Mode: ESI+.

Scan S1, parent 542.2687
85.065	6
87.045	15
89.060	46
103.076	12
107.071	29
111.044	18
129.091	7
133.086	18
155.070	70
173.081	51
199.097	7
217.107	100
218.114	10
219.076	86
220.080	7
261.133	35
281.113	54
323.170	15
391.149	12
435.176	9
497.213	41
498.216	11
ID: Tentative composition C25H40N3O10+. This spectrum alone may not be enough to confirm it. RT = 222 s.
Peaks:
- 497.213 C23H33N2O10+ (C2H7N lost)
- 323.170 C14H27O8+
- 281.113 C13H17N2O5+
- 261.133 C12H21O6+
- 219.076 C11H11N2O3+
- 218.114 C8H16N3O4+
- 217.107 C10H17O5+
- 199.097 C10H15O4+
- 129.091 C7H13O2+
- 111.044 C6H7O2+
- 107.071 C4H11O3+
- 103.076 C5H11O2+
- 89.060 C4H9O2+
- 87.045 C4H7O2+
- 85.065 C5H9O+

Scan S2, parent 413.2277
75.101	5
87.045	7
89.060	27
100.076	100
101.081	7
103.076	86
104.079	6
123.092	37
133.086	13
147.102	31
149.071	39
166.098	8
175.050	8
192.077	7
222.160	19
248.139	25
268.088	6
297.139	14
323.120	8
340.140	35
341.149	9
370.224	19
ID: Tentative composition C21H29N6O3+. RT = 222 s.
Peaks:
- 370.224 C20H28N5O2+ (HNCO lost)
- 340.140 C17H18N5O3+ (C4H11N lost)
- 248.139 C13H18N3O2+ (C8H11N3O lost)
- 222.160 C12H20N3O+ (C9H9N3O2 lost)
- 192.077 C9H10N3O2+
- 175.050 C9H7N2O2+
- 166.098 C8H12N3O+
- 149.071 C8H9N2O+
- 147.102 C7H15O3+
- 123.092 C7H11N2+
- 103.076 C5H11O2+
- 100.076 C5H10NO+
- 87.045 C4H7O2+

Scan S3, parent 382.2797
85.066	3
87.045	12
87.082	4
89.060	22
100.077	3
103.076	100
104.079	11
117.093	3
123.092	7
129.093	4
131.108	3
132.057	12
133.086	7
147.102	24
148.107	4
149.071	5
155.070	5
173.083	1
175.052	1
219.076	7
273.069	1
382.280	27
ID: Tentative composition C18H40NO7+. RT = 219 s.
Peaks:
- 382.280 C18H40NO7+ precursor
- 147.102 C7H15O3+
- 103.076 C5H11O2+
- 89.060 C4H9O2+
- 87.045 C4H7O2+

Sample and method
Source: Homo sapiens
Mass spectrometer: Q Exactive
Preparation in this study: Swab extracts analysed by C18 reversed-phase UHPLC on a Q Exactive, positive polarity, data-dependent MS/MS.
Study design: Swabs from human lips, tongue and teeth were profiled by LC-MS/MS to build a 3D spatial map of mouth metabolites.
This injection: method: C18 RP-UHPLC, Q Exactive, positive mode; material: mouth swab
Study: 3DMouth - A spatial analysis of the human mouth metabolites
